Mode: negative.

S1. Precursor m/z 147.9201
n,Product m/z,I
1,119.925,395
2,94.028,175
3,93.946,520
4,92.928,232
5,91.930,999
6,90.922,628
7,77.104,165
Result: Likely inorganic or metal-containing ion. Retention 14.4 min. CE 21.5.

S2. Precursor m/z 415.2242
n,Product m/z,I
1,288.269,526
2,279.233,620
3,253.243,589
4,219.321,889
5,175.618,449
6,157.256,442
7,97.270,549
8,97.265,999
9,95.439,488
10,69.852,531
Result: Tentative composition C23H31N2O5-. Much of the strong signal is not assigned to this ion. Retention 14.4 min. CE 21.5.

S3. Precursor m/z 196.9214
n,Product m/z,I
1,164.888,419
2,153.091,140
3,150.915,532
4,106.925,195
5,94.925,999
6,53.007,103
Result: Likely inorganic or metal-containing ion. Retention 14.4 min. CE 21.5.

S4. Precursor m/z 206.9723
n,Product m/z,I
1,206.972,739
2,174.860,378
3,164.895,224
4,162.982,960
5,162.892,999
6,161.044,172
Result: Likely inorganic or metal-containing ion. The spectrum may be mixed. Retention 14.4 min. CE 21.5.

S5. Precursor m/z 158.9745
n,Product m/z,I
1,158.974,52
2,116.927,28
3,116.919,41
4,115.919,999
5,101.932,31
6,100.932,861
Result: Likely inorganic or metal-containing ion. Retention 14.4 min. CE 21.5.

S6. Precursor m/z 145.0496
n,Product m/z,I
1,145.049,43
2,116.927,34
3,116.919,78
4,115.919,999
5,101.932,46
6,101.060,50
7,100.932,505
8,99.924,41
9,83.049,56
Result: Likely inorganic or metal-containing ion. The spectrum may be mixed. Retention 14.4 min. CE 21.5.

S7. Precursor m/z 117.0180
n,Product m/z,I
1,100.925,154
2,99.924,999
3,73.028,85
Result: Likely inorganic or metal-containing ion. The spectrum may be mixed. Retention 14.4 min. CE 21.5.

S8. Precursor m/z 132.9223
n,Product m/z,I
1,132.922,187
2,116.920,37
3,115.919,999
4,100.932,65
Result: Likely inorganic or metal-containing ion. A better scan would help confirm this. Retention 14.4 min. CE 21.5.

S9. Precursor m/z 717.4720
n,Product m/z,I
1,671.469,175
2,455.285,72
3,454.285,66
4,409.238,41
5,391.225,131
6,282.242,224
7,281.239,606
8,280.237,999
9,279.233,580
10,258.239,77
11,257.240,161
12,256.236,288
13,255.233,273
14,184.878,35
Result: Composition C38H70O10P-; not identified further. Retention 14.4 min. CE 21.5.

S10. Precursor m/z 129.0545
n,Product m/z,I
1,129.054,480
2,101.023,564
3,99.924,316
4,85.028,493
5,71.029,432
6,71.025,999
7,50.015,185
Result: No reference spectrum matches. No confident formula. Neutral losses: C2H4 to 101.023. The spectrum may be mixed. Retention 14.4 min. CE 21.5.

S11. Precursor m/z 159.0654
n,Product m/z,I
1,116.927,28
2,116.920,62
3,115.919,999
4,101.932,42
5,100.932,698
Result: Likely inorganic or metal-containing ion. The spectrum may be mixed. Retention 14.4 min. CE 21.5.

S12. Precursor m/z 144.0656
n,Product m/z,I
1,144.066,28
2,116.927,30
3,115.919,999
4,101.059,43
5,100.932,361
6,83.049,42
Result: Likely inorganic or metal-containing ion. Retention 14.4 min. CE 21.5.

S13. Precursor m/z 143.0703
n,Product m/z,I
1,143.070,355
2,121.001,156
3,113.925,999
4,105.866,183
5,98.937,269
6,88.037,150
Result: Likely inorganic or metal-containing ion. A better scan would help confirm this. The spectrum may be mixed. Retention 14.4 min. CE 21.5.

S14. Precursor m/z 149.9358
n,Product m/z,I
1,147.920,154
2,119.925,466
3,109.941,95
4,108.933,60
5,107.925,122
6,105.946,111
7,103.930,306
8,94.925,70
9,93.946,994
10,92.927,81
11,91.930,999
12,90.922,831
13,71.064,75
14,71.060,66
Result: Likely inorganic or metal-containing ion. Retention 14.4 min. CE 21.5.

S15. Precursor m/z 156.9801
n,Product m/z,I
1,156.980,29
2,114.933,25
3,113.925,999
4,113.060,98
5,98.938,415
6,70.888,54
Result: Likely inorganic or metal-containing ion. Retention 14.4 min. CE 21.5.

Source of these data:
Species: Solanum lycopersicum
Instrument: Thermo Q Exactive Plus Orbitrap
Preparation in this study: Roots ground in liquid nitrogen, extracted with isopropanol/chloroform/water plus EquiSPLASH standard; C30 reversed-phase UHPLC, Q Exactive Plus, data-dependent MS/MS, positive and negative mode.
Method: C30 reversed phase, negative mode
Strain: Moneymaker
Material: roots
Treatment: control (no waterlogging)
Extract: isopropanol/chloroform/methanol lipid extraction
Project: Hypoxia-driven dynamics of tomato root lipidome
